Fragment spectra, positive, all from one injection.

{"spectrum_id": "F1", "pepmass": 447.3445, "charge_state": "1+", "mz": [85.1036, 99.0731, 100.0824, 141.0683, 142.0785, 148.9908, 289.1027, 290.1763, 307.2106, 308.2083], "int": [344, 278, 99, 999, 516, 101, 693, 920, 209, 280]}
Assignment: Ion formula probably C28H47O4+. This scan alone may not settle the call. Much of the strong signal is not assigned to this ion. Observed at 23.5 min.

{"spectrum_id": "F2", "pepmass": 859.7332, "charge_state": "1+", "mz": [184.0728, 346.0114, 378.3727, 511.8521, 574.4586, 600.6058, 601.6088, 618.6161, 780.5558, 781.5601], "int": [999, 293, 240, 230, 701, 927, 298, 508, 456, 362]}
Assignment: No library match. No formula scored well. Observed at 23.6 min.

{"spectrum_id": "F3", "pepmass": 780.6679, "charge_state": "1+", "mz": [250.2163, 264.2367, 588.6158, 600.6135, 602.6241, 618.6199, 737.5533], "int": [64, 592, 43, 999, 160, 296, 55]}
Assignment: The ion is C47H90NO7+. This scan alone may not settle the call. Observed at 23.8 min.

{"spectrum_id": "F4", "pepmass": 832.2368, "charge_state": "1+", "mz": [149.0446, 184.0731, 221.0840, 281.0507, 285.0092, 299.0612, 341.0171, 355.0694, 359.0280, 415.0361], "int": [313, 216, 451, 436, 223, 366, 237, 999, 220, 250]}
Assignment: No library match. No formula scored well. Low-mass fragments fit 149.0446 C5H9O5+. Observed at 23.4 min.

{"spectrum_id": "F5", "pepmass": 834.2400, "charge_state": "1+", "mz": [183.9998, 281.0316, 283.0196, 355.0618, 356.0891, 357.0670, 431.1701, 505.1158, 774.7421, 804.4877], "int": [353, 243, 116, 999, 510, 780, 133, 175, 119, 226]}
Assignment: Reads as siloxane background ion. This scan alone may not settle the call. Confidence 0.76. Observed at 23.4 min.

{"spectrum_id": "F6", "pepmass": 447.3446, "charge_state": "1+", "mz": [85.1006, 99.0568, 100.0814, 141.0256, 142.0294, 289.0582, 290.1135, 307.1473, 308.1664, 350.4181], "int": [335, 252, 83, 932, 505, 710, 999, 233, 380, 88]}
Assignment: Ion formula probably C28H47O4+. This scan alone may not settle the call. Much of the strong signal is not assigned to this ion. Observed at 23.6 min.

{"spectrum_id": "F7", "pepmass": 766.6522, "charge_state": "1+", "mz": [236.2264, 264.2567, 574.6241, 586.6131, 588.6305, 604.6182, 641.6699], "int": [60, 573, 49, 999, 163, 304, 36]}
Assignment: The ion is C46H88NO7+. This scan alone may not settle the call. Observed at 23.3 min.

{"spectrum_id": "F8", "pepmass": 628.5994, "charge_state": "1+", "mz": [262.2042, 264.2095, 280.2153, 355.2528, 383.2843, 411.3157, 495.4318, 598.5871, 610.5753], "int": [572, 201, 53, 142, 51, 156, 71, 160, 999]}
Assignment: The ion is C42H78NO2+. This scan alone may not settle the call. Much of the strong signal is not assigned to this ion. Observed at 23.5 min.

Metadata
Source given for the study: Homo sapiens
Acquired on: LTQ Velos ETD
Study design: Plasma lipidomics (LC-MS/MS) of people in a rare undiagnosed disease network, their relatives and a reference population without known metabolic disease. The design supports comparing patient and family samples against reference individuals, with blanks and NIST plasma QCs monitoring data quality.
Method: LC-MS/MS lipidomics positive mode
Project: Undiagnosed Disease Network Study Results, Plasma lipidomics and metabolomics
